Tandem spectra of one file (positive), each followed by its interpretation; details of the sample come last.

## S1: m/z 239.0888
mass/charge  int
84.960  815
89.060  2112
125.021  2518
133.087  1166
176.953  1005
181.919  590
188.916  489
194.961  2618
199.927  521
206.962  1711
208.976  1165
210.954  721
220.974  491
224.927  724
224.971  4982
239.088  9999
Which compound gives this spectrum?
Best ion formula, uncertain: C10H16NaO5+. The call may need more than this one scan. tR 5.8 min.

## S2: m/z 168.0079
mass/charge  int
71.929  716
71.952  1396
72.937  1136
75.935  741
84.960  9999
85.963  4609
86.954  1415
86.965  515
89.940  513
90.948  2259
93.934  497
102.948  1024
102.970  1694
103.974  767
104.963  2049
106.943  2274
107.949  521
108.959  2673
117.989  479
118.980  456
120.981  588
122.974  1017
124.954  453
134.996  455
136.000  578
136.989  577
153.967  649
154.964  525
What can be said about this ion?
Likely inorganic or metal-containing ion. (p = 0.80). tR 5.8 min.

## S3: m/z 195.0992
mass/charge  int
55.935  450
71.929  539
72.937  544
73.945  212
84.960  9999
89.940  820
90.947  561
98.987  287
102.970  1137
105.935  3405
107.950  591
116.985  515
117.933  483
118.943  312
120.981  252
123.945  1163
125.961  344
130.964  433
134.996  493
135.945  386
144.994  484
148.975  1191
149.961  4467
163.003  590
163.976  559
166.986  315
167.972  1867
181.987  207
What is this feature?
Likely inorganic or metal-containing ion. (p = 0.80). tR 5.9 min.

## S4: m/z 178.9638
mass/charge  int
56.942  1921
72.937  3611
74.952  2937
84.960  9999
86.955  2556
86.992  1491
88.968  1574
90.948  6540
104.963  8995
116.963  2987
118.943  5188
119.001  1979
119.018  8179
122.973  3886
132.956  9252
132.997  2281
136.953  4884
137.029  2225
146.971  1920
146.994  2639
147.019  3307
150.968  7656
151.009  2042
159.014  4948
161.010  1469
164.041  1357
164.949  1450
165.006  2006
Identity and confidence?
Likely inorganic or metal-containing ion. (p = 0.80). tR 5.9 min.

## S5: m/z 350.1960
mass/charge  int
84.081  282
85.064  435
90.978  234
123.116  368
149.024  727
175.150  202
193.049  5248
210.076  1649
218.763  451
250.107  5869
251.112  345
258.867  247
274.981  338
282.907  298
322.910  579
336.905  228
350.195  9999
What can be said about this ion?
Likely formula C19H27NO5 ([M+H]+, ion C19H28NO5+). (p = 0.83). tR 5.9 min.
Assigned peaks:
350.195 C19H28NO5+ (precursor)
250.107 C13H16NO4+
210.076 C10H12NO4+
193.049 C10H9O4+
149.024 C8H5O3+
123.116 C9H15+
85.064 C5H9O+
84.081 C5H10N+

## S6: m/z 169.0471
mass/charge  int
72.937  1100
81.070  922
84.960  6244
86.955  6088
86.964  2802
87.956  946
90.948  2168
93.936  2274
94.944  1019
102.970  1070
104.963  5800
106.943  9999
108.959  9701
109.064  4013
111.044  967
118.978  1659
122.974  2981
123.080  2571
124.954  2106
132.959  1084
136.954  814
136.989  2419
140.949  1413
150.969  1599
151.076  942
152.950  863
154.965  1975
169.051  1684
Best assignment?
Likely inorganic or metal-containing ion. (p = 0.80). tR 5.9 min.

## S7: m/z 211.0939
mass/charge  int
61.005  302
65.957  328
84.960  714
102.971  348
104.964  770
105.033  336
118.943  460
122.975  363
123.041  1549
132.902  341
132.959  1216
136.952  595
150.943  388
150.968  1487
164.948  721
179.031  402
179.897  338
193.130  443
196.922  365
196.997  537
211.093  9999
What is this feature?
Likely formula C9H16O4 ([M+Na]+, ion C9H16NaO4+). tR 5.9 min.

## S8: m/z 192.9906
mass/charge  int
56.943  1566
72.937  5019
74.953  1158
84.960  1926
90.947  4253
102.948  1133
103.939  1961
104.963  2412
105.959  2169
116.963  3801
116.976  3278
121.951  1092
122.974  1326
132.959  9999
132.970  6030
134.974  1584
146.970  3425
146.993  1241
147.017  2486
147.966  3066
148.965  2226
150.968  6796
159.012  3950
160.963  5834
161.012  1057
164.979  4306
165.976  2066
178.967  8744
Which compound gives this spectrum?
Likely inorganic or metal-containing ion. (p = 0.80). tR 5.9 min.

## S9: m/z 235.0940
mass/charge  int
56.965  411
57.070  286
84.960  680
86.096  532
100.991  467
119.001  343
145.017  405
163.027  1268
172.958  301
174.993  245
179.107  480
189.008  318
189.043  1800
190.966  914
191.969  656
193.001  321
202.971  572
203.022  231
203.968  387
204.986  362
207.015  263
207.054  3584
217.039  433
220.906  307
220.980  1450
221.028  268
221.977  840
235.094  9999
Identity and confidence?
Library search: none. No formula scored well. tR 5.9 min.

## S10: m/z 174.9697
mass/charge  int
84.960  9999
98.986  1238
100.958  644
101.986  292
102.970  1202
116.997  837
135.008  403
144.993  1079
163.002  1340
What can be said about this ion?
Likely inorganic or metal-containing ion. (p = 0.80). tR 5.9 min.

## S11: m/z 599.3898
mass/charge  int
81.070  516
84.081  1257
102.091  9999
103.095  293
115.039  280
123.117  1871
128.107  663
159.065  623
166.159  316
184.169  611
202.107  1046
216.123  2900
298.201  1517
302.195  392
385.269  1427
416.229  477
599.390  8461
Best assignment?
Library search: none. Formula candidates: C31H55N2O9+ (83% of fragment height). Under C31H55N2O9+: fragment formulas: 385.269 C20H37N2O5+, 298.201 C16H28NO4+, 216.123 C10H18NO4+, 202.107 C9H16NO4+, 184.169 C11H22NO+, 159.065 C7H11O4+, 128.107 C7H14NO+, 123.117 C9H15+, 102.091 C5H12NO+, 84.081 C5H10N+, 81.070 C6H9+. tR 6.0 min.

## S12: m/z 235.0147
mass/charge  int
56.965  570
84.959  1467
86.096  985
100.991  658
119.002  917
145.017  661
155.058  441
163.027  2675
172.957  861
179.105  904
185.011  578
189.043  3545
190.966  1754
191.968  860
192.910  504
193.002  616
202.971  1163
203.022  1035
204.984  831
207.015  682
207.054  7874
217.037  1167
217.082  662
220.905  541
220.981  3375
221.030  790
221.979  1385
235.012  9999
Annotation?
Best ion formula, uncertain: C8H8N2NaO3S+. Another ion of the same compound would help confirm this. tR 6.0 min.

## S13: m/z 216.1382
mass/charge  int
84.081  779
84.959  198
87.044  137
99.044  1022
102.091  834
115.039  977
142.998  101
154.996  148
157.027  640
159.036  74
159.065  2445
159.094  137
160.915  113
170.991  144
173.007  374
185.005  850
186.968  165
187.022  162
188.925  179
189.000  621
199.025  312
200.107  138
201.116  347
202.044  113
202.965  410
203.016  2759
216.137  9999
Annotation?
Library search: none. No formula scored well. tR 6.0 min.

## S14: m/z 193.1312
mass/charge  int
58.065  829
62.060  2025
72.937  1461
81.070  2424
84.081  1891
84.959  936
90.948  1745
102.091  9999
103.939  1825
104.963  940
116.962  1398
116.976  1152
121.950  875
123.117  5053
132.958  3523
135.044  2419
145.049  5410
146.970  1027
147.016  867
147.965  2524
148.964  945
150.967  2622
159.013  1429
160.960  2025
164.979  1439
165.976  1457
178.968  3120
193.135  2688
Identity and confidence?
Likely inorganic or metal-containing ion. This scan alone may not settle the call. (p = 0.78). tR 6.0 min.

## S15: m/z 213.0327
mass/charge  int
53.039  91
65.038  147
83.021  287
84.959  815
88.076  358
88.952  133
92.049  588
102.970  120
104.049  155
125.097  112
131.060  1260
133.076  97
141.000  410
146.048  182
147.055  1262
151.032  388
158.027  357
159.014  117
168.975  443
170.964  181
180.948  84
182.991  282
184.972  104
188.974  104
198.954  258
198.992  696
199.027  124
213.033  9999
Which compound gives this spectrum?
Best ion formula, uncertain: C8H9N2O3S+. (p = 0.81). tR 6.0 min.
Ranked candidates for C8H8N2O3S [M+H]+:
0.10 1-methylbenzimidazole-2-sulfonic acid, Cn1c(S(=O)(=O)O)nc2ccccc21
0.90 something else
Assigned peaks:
213.033 C8H9N2O3S+ (precursor)
158.027 C6H8NO2S+ (loss of C2HNO)
151.032 C7H7N2S+ (loss of CH2O3)
147.055 C8H7N2O+ (loss of H2O2S)
146.048 C8H6N2O+•
141.000 C6H5O2S+ (loss of C2H4N2O)
133.076 C8H9N2+ (loss of SO3)
131.060 C8H7N2+ (loss of H2O3S)
104.049 C7H6N+
92.049 C6H6N+
65.038 C5H5+
53.039 C4H5+

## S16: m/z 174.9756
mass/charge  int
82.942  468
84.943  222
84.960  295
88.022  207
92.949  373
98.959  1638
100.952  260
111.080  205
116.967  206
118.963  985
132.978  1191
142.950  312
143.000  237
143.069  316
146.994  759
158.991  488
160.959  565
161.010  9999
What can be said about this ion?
Likely inorganic or metal-containing ion. (p = 0.80). tR 6.0 min.

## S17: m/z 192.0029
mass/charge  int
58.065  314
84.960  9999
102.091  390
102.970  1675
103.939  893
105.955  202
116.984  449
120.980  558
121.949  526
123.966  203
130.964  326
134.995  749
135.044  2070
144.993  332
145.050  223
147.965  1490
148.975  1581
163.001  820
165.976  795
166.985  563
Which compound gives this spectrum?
Likely inorganic or metal-containing ion. (p = 0.80). tR 6.0 min.

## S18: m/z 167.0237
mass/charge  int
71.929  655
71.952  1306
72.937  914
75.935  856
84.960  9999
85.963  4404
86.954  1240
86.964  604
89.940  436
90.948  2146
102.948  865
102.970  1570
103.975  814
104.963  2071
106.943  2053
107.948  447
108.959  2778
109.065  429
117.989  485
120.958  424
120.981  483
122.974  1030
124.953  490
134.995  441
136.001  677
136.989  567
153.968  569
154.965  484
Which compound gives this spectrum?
Likely inorganic or metal-containing ion. (p = 0.80). tR 6.0 min.

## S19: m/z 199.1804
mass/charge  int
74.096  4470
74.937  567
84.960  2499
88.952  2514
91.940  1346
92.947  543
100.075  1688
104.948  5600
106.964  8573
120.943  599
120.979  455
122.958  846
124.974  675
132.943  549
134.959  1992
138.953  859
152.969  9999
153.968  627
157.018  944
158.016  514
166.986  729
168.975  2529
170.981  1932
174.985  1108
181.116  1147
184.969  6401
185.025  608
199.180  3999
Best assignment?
Likely inorganic or metal-containing ion. (p = 0.80). tR 6.0 min.

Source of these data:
Species: Mus musculus
Acquired on: Q Exactive HF
Sample metadata: material: pancreatic islets
Project: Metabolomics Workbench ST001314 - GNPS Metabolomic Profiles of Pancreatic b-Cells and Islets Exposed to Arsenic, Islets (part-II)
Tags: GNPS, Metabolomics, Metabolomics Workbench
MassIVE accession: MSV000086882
